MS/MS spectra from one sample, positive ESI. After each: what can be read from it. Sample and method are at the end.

{"title": "S1", "precursor_mz": 434.2400, "charge": "1+", "data": [[81.0701, 559, "C6H9+"], [83.0857, 472, "C6H11+"], [85.0649, 462, "C5H9O+"], [93.0701, 644, "C7H9+"], [95.0491, 529, "C6H7O+"], [95.0856, 720, "C7H11+"], [99.0441, 716, "C5H7O2+"], [107.0856, 671, "C8H11+"], [109.0649, 677, "C7H9O+"], [109.1012, 542, "C8H13+"], [123.0806, 603, "C8H11O+"], [125.0962, 1000, "C8H13O+"], [127.0754, 547, "C7H11O2+"], [133.1013, 447, "C10H13+"], [149.0963, 609, "C10H13O+"], [153.0913, 507, "C9H13O2+"], [183.1018, 460, "C10H15O3+"], [227.1279, 455, "C12H19O4+"]]}
Assignment: Ion formula probably C20H36NO9+. A better scan would help confirm this. Estimated probability 0.75. Observed at 2.8 min.

{"title": "S2", "precursor_mz": 377.2500, "charge": "1+", "data": [[55.0548, 335, "C4H7+"], [59.0497, 114, "C3H7O+"], [67.0546, 163, "C5H7+"], [79.0545, 250, "C6H7+"], [81.0701, 217, "C6H9+"], [83.0857, 271, "C6H11+"], [93.0700, 114, "C7H9+"], [95.0856, 186, "C7H11+"], [97.1013, 764, "C7H13+"], [107.0856, 382, "C8H11+"], [125.0962, 1000, "C8H13O+"], [127.1119, 124, "C8H15O+"], [143.1069, 326, "C8H15O2+"], [155.1069, 164, "C9H15O2+"], [199.1329, 135, "C11H19O3+ (loss of C8H18O4)"], [217.1437, 779, "C11H21O4+ (loss of C8H16O3)"], [359.2441, 667, "C19H35O6+ (loss of H2O)"], [360.2479, 184]]}
Assignment: Ion formula probably C19H37O7+. Observed at 2.8 min.

{"title": "S3", "precursor_mz": 399.2400, "charge": "1+", "data": [[59.0496, 38], [89.0598, 207, "C4H9O2+"], [99.0442, 147, "C5H7O2+"], [101.0235, 27], [105.0336, 120, "C7H5O+"], [109.0649, 27], [123.0806, 31], [125.0963, 32], [145.0498, 49, "C6H9O4+"], [149.0600, 1000, "C9H9O2+"], [150.0633, 97], [165.0913, 37], [183.1019, 33], [193.0862, 73, "C11H13O3+"], [233.1020, 38], [347.1872, 28], [365.1978, 29], [399.2387, 69, "C21H35O7+ (precursor)"]]}
Assignment: Ion formula probably C21H35O7+. Estimated probability 0.57. Observed at 2.8 min.
Candidates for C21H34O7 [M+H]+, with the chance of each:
  CCCCOCCOCCOCCOCCOCCOC(=O)c1ccccc1 46%
  other 54%

{"title": "S4", "precursor_mz": 430.2800, "charge": "1+", "data": [[71.0495, 395, "C4H7O+"], [81.0701, 440, "C6H9+"], [93.0700, 373, "C7H9+"], [97.1013, 386, "C7H13+"], [99.0442, 464, "C5H7O2+"], [107.0856, 610, "C8H11+"], [109.0649, 358, "C7H9O+"], [109.1013, 379, "C8H13+"], [123.0806, 387, "C8H11O+"], [125.0963, 1000, "C8H13O+"], [127.1119, 462, "C8H15O+"], [131.0857, 406, "C10H11+"], [133.1015, 433, "C10H13+"], [143.1069, 605, "C8H15O2+"], [153.0912, 473, "C9H13O2+"], [155.1067, 375, "C9H15O2+"], [209.1175, 623, "C12H17O3+"], [377.2326, 623, "C22H33O5+ (loss of 2 H2O + NH3)"]]}
Assignment: C22H40NO7+; most likely C22H36O7 as [M+NH4]+. No structure assigned. Estimated probability 0.86. Observed at 2.8 min.

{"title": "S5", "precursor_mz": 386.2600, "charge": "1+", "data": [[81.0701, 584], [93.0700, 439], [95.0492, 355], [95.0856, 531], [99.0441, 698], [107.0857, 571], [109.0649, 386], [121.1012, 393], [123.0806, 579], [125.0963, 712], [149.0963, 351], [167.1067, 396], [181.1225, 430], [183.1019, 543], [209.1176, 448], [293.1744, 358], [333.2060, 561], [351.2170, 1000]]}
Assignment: Low-mass fragments fit 121.1012 C9H13+, 107.0857 C8H11+, 95.0856 C7H11+, 93.0700 C7H9+, 81.0701 C6H9+. Observed at 2.8 min.

{"title": "S6", "precursor_mz": 492.2810, "charge": "1+", "data": [[93.0700, 270, "C7H9+"], [99.0442, 307, "C5H7O2+"], [107.0857, 363, "C8H11+"], [109.0650, 283, "C7H9O+"], [121.1013, 360, "C9H13+"], [125.0963, 544, "C8H13O+"], [149.0964, 456, "C10H13O+"], [163.1119, 364, "C11H15O+"], [165.0913, 1000, "C10H13O2+"], [167.1071, 295, "C10H15O2+"], [189.1120, 300, "C9H17O4+"], [213.1123, 543, "C11H17O4+"], [227.1278, 902, "C12H19O4+"], [245.1381, 417, "C12H21O5+"], [251.1273, 294, "C14H19O4+"], [265.1430, 290, "C15H21O4+"], [439.2329, 280, "C23H35O8+ (loss of 2 H2O + NH3)"], [457.2438, 454, "C23H37O9+ (loss of H2O + NH3)"]]}
Assignment: C23H42NO10+; most likely C23H38O10 as [M+NH4]+. No structure assigned. Estimated probability 0.90. Observed at 2.8 min.

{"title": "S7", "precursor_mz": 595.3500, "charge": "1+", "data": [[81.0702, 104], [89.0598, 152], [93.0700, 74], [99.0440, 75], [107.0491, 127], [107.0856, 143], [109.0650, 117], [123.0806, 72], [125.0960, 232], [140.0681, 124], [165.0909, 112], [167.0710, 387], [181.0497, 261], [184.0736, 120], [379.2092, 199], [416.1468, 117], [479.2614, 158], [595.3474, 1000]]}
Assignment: Low-mass fragments fit 107.0856 C8H11+, 93.0700 C7H9+, 89.0598 C4H9O2+, 81.0702 C6H9+. Possible markers: 89.0598 (polyethylene glycol unit). Formula candidates: C32H51O10+ (90% of fragment height). Observed at 2.8 min.

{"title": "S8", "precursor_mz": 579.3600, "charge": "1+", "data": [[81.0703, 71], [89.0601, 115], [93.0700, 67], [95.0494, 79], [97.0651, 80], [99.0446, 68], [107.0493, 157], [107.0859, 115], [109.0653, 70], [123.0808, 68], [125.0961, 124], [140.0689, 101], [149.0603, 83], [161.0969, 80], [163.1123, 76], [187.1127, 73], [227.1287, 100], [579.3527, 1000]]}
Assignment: Low-mass fragments fit 107.0859 C8H11+, 93.0700 C7H9+, 89.0601 C4H9O2+, 81.0703 C6H9+. Possible markers: 89.0601 (polyethylene glycol unit). Observed at 2.8 min.

{"title": "S9", "precursor_mz": 421.1471, "charge": "1+", "data": [[83.0857, 113, "C6H11+"], [97.1013, 91, "C7H13+"], [107.0856, 66, "C8H11+"], [111.0806, 80, "C7H11O+"], [123.0805, 71, "C8H11O+"], [125.0962, 147, "C8H13O+"], [126.0996, 65], [157.0847, 79, "C6H14NaO3+"], [175.0970, 83, "C8H15O4+"], [189.1124, 88, "C9H17O4+"], [214.1158, 78], [227.1277, 76, "C12H19O4+ (loss of C7H7NaO5)"], [228.1316, 101], [232.1262, 81, "C18H16+•"], [245.1382, 78, "C12H21O5+ (loss of C7H5NaO4)"], [246.1417, 89], [402.2212, 74], [421.1458, 1000, "C19H26NaO9+ (precursor)"]]}
Assignment: C19H26NaO9+; most likely C19H26O9 as [M+Na]+. No structure assigned. This ion alone may not settle the call. Estimated probability 0.82. Observed at 2.9 min.

{"title": "S10", "precursor_mz": 480.2817, "charge": "1+", "data": [[67.0546, 211, "C5H7+"], [81.0701, 197, "C6H9+"], [95.0856, 213, "C7H11+"], [97.1013, 378, "C7H13+"], [107.0856, 278, "C8H11+"], [109.0648, 181, "C7H9O+"], [109.1013, 477, "C8H13+"], [125.0963, 817, "C8H13O+"], [137.0600, 198, "C8H9O2+"], [145.1013, 181, "C11H13+"], [155.1069, 305, "C9H15O2+"], [171.1021, 178, "C9H15O3+"], [173.1176, 565, "C9H17O3+"], [189.1124, 665, "C9H17O4+"], [227.1282, 1000, "C12H19O4+"], [245.1383, 865, "C12H21O5+"], [275.1486, 640, "C13H23O6+"], [445.2444, 357, "C22H37O9+ (loss of H2O + NH3)"]]}
Assignment: Ion formula probably C22H42NO10+. Observed at 2.9 min.

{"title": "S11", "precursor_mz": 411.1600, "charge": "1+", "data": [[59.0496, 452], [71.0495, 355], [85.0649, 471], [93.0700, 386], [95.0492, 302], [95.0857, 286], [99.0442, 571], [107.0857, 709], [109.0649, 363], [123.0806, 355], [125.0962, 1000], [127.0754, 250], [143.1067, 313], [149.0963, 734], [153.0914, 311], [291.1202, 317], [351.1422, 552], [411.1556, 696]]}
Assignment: Low-mass fragments fit 107.0857 C8H11+, 95.0857 C7H11+, 93.0700 C7H9+, 59.0496 C3H7O+. Formula candidates: C15H27N2O11+ (100% of fragment height). Observed at 2.9 min.

{"title": "S12", "precursor_mz": 401.2169, "charge": "1+", "data": [[55.0548, 303, "C4H7+"], [67.0546, 91, "C5H7+"], [69.0703, 155, "C5H9+"], [81.0701, 93, "C6H9+"], [83.0857, 1000, "C6H11+"], [93.0700, 92, "C7H9+"], [97.1013, 572, "C7H13+"], [99.0441, 91, "C5H7O2+"], [107.0856, 166, "C8H11+"], [111.0805, 425, "C7H11O+"], [125.0962, 680, "C8H13O+"], [139.0754, 105, "C8H11O2+"], [157.0862, 187, "C8H13O3+"], [175.0967, 479, "C8H15O4+"], [189.1123, 375, "C9H17O4+"], [213.1124, 243, "C11H17O4+ (loss of C9H16O4)"], [227.1280, 271, "C12H19O4+ (loss of C8H14O4)"], [401.2175, 350, "C20H33O8+ (precursor)"]]}
Assignment: Ion formula probably C20H33O8+. Estimated probability 0.70. Observed at 2.9 min.

{"title": "S13", "precursor_mz": 245.1377, "charge": "1+", "data": [[55.0548, 196, "C4H7+ (loss of C8H14O5)"], [57.0340, 122, "C3H5O+ (loss of C9H16O4)"], [67.0546, 130, "C5H7+ (loss of C7H14O5)"], [81.0701, 235, "C6H9+ (loss of C6H12O5)"], [83.0858, 318, "C6H11+ (loss of C6H10O5)"], [93.0700, 138, "C7H9+ (loss of C5H12O5)"], [95.0856, 206, "C7H11+ (loss of C5H10O5)"], [97.1013, 569, "C7H13+ (loss of C5H8O5)"], [107.0857, 287, "C8H11+ (loss of C4H10O5)"], [121.1015, 118, "C9H13+ (loss of C3H8O5)"], [125.0963, 1000, "C8H13O+ (loss of C4H8O4)"], [149.1324, 110, "C11H17+ (loss of CH4O5)"], [163.1485, 169], [180.1749, 283], [189.1124, 539, "C9H17O4+ (loss of C3H4O)"], [226.1806, 880], [227.1840, 188], [245.1374, 449, "C12H21O5+ (precursor)"]]}
Assignment: Ion formula probably C12H21O5+. Estimated probability 0.67. Observed at 2.9 min.

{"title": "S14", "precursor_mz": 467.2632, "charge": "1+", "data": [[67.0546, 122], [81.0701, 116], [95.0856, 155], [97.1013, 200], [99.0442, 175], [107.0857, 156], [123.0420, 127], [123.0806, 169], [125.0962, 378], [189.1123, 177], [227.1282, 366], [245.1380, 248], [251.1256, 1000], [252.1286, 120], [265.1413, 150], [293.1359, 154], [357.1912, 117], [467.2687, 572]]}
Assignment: Low-mass fragments fit 107.0857 C8H11+, 97.1013 C7H13+, 95.0856 C7H11+, 81.0701 C6H9+, 67.0546 C5H7+. Observed at 2.9 min.

{"title": "S15", "precursor_mz": 448.2525, "charge": "1+", "data": [[81.0701, 164, "C6H9+"], [95.0856, 152, "C7H11+"], [97.1013, 216, "C7H13+"], [107.0856, 110, "C8H11+"], [123.0805, 595, "C8H11O+"], [125.0962, 412, "C8H13O+"], [141.0912, 144, "C8H13O2+"], [151.0756, 175, "C9H11O2+"], [169.0862, 103, "C9H13O3+"], [171.1018, 95, "C9H15O3+"], [187.0967, 215, "C9H15O4+"], [189.1123, 419, "C9H17O4+"], [227.1281, 1000, "C12H19O4+"], [228.1313, 134], [243.1228, 404, "C12H19O5+"], [245.1385, 495, "C12H21O5+"], [413.2173, 524, "C21H33O8+ (loss of H2O + NH3)"], [414.2206, 141]]}
Assignment: Ion formula probably C21H38NO9+. Observed at 2.9 min.

{"title": "S16", "precursor_mz": 436.2536, "charge": "1+", "data": [[55.0547, 110, "C4H7+"], [83.0857, 508, "C6H11+"], [97.1013, 323, "C7H13+"], [111.0805, 281, "C7H11O+"], [125.0962, 492, "C8H13O+"], [157.0861, 252, "C8H13O3+"], [171.1017, 128, "C9H15O3+"], [175.0966, 406, "C8H15O4+"], [189.1123, 438, "C9H17O4+"], [213.1123, 886, "C11H17O4+"], [214.1158, 105], [227.1281, 1000, "C12H19O4+"], [228.1314, 141], [231.1229, 432, "C11H19O5+"], [245.1384, 448, "C12H21O5+ (loss of C8H17NO4)"], [383.2068, 214, "C20H31O7+ (loss of 2 H2O + NH3)"], [401.2174, 774, "C20H33O8+ (loss of H2O + NH3)"], [402.2206, 197]]}
Assignment: Ion formula probably C20H38NO9+. Observed at 2.9 min.

{"title": "S17", "precursor_mz": 441.2100, "charge": "1+", "data": [[57.0340, 69, "C3H5O+"], [59.0496, 989, "C3H7O+"], [99.0442, 18], [99.0805, 23], [101.0963, 13], [107.0857, 16], [115.0755, 32], [117.0911, 398, "C6H13O2+"], [125.0962, 19], [153.0912, 14], [165.0910, 13], [175.1331, 143, "C9H19O3+"], [197.0787, 20], [211.0943, 16], [233.1749, 39], [251.1850, 20], [425.3118, 35], [441.2094, 1000, "C20H34NaO9+ (precursor)"]]}
Assignment: C20H34NaO9+; most likely C20H34O9 as [M+Na]+. No structure assigned. Estimated probability 0.86. Observed at 2.9 min.

{"title": "S18", "precursor_mz": 453.2081, "charge": "1+", "data": [[81.0700, 26, "C6H9+"], [93.0699, 27, "C7H9+"], [95.0857, 28, "C7H11+"], [97.1013, 24, "C7H13+"], [99.0443, 25, "C5H7O2+"], [107.0856, 27, "C8H11+"], [109.0649, 23, "C7H9O+"], [123.0807, 33, "C8H11O+"], [125.0963, 47, "C8H13O+"], [151.0758, 20, "C9H11O2+"], [165.0908, 21, "C10H13O2+"], [189.1121, 22, "C9H17O4+"], [209.0788, 250, "C9H14NaO4+"], [265.1046, 58, "C12H18NaO5+ (loss of C9H16O4)"], [267.1205, 21, "C12H20NaO5+ (loss of C9H14O4)"], [336.1863, 39], [394.2273, 22], [453.2092, 1000, "C21H34NaO9+ (precursor)"]]}
Assignment: C21H34NaO9+; most likely C21H34O9 as [M+Na]+. No structure assigned. Estimated probability 0.84. Observed at 2.9 min.

{"title": "S19", "precursor_mz": 419.2300, "charge": "1+", "data": [[55.0547, 154, "C4H7+"], [83.0857, 717, "C6H11+"], [97.1013, 428, "C7H13+"], [107.0856, 126, "C8H11+"], [111.0805, 372, "C7H11O+"], [125.0962, 661, "C8H13O+"], [157.0861, 269, "C8H13O3+"], [171.1018, 133, "C9H15O3+"], [175.0966, 513, "C8H15O4+"], [189.1123, 554, "C9H17O4+"], [213.1123, 873, "C11H17O4+"], [227.1281, 1000, "C12H19O4+ (loss of C8H16O5)"], [228.1313, 139], [231.1229, 350, "C11H19O5+ (loss of C9H16O4)"], [245.1384, 347, "C12H21O5+ (loss of C8H14O4)"], [383.2068, 187, "C20H31O7+ (loss of 2 H2O)"], [401.2175, 589, "C20H33O8+ (loss of H2O)"], [402.2208, 141]]}
Assignment: Ion formula probably C20H35O9+. Observed at 2.9 min.

{"title": "S20", "precursor_mz": 213.1122, "charge": "1+", "data": [[55.0548, 125, "C4H7+ (loss of C7H10O4)"], [56.9653, 455], [81.0701, 122, "C6H9+ (loss of C5H8O4)"], [83.0857, 554, "C6H11+ (loss of C5H6O4)"], [93.0701, 170, "C7H9+ (loss of C4H8O4)"], [95.0856, 186, "C7H11+ (loss of C4H6O4)"], [106.0370, 163], [107.0856, 117, "C8H11+ (loss of C3H6O4)"], [111.0806, 316, "C7H11O+ (loss of C4H6O3)"], [115.0067, 102], [133.0173, 435], [150.0632, 310], [151.0280, 299], [157.0862, 213, "C8H13O3+ (loss of C3H4O)"], [175.0967, 314, "C8H15O4+ (loss of C3H2)"], [191.0593, 280], [195.1382, 105], [213.1124, 1000, "C11H17O4+ (precursor)"]]}
Assignment: Ion formula probably C11H17O4+. Estimated probability 0.65. Observed at 2.9 min.

{"title": "S21", "precursor_mz": 522.2894, "charge": "1+", "data": [[67.0546, 133, "C5H7+"], [81.0701, 133, "C6H9+"], [95.0492, 148, "C6H7O+"], [97.1012, 275, "C7H13+"], [107.0856, 160, "C8H11+"], [109.1013, 136, "C8H13+"], [125.0962, 545, "C8H13O+"], [133.1013, 176, "C10H13+"], [153.0910, 132, "C9H13O2+"], [161.0965, 184, "C11H13O+"], [179.1066, 148, "C11H15O2+"], [189.1121, 415, "C9H17O4+"], [197.1174, 191, "C11H17O3+"], [227.1280, 1000, "C12H19O4+"], [228.1318, 135], [245.1384, 701, "C12H21O5+"], [317.1592, 310, "C15H25O7+"], [487.2539, 304, "C24H39O10+ (loss of H2O + NH3)"]]}
Assignment: Ion formula probably C24H44NO11+. Observed at 2.9 min.

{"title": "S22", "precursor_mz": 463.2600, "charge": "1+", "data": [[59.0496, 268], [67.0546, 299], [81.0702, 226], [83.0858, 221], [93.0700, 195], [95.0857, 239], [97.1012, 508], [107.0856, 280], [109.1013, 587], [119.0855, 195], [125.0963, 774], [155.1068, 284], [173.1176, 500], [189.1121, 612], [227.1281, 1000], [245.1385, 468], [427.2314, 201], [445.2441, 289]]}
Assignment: Low-mass fragments fit 119.0855 C9H11+, 109.1013 C8H13+, 107.0856 C8H11+, 97.1012 C7H13+, 95.0857 C7H11+, 93.0700 C7H9+, 83.0858 C6H11+, 81.0702 C6H9+, 67.0546 C5H7+, 59.0496 C3H7O+. Observed at 2.9 min.

{"title": "S23", "precursor_mz": 284.1846, "charge": "1+", "data": [[71.0859, 305, "C5H11+"], [81.0701, 392, "C6H9+"], [95.0493, 345, "C6H7O+ (loss of C9H19NO3)"], [95.0856, 464, "C7H11+ (loss of C8H15NO4)"], [97.0649, 378, "C6H9O+ (loss of C9H17NO3)"], [99.0442, 298, "C5H7O2+ (loss of C10H19NO2)"], [99.0806, 477, "C6H11O+ (loss of C9H15NO3)"], [105.0337, 528, "C7H5O+ (loss of C8H21NO3)"], [107.0856, 347, "C8H11+ (loss of C7H15NO4)"], [109.0649, 316, "C7H9O+ (loss of C8H17NO3)"], [111.0806, 301, "C7H11O+ (loss of C8H15NO3)"], [121.1013, 297, "C9H13+ (loss of C6H13NO4)"], [123.0806, 354, "C8H11O+ (loss of C7H15NO3)"], [125.0963, 283, "C8H13O+ (loss of C7H13NO3)"], [127.1119, 369, "C8H15O+ (loss of C7H11NO3)"], [155.1067, 410, "C9H15O2+ (loss of C6H11NO2)"], [163.0756, 1000], [267.1592, 320, "C15H23O4+ (loss of NH3)"]]}
Assignment: Ion formula probably C15H26NO4+. Estimated probability 0.87. Observed at 2.9 min.

{"title": "S24", "precursor_mz": 405.2486, "charge": "1+", "data": [[55.0548, 223, "C4H7+"], [67.0546, 119, "C5H7+"], [79.0544, 162, "C6H7+"], [81.0701, 105, "C6H9+"], [83.0857, 233, "C6H11+"], [97.1013, 813, "C7H13+"], [107.0856, 272, "C8H11+"], [125.0962, 1000, "C8H13O+"], [143.1068, 140, "C8H15O2+"], [153.0912, 105, "C9H13O2+"], [171.1017, 206, "C9H15O3+"], [189.1123, 716, "C9H17O4+"], [217.1438, 349, "C11H21O4+ (loss of C9H16O4)"], [227.1281, 386, "C12H19O4+ (loss of C8H18O4)"], [245.1383, 406, "C12H21O5+ (loss of C8H16O3)"], [369.2275, 200, "C20H33O6+ (loss of 2 H2O)"], [387.2382, 685, "C20H35O7+ (loss of H2O)"], [388.2417, 184]]}
Assignment: Ion formula probably C20H37O8+. Observed at 2.9 min.

{"title": "S25", "precursor_mz": 385.2607, "charge": "1+", "data": [[67.0546, 466, "C5H7+"], [71.0859, 425, "C5H11+"], [81.0701, 387, "C6H9+"], [83.0857, 424, "C6H11+"], [93.0700, 370, "C7H9+"], [95.0856, 1000, "C7H11+"], [97.1013, 424, "C7H13+"], [99.0805, 460, "C6H11O+"], [107.0856, 385, "C8H11+"], [109.1013, 746, "C8H13+"], [125.0962, 577, "C8H13O+"], [149.0599, 531, "C9H9O2+"], [163.1119, 295, "C11H15O+"], [173.1178, 336, "C9H17O3+"], [189.1124, 298, "C9H17O4+ (loss of C12H20O2)"], [229.1434, 314, "C12H21O4+ (loss of C9H16O2)"], [275.2002, 321, "C18H27O2+ (loss of C3H10O4)"], [293.2107, 901, "C18H29O3+ (loss of C3H8O3)"]]}
Assignment: Ion formula probably C21H37O6+. Estimated probability 0.56. Observed at 3.0 min.

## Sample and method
Organism or sample type: Homo sapiens
MS platform: Q Exactive
Study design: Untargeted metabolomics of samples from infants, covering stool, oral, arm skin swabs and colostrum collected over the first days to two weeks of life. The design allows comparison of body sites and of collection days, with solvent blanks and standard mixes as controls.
Time: day 2
Material: oral cavity swab
Extract: ethanol-water (9:1)
Method: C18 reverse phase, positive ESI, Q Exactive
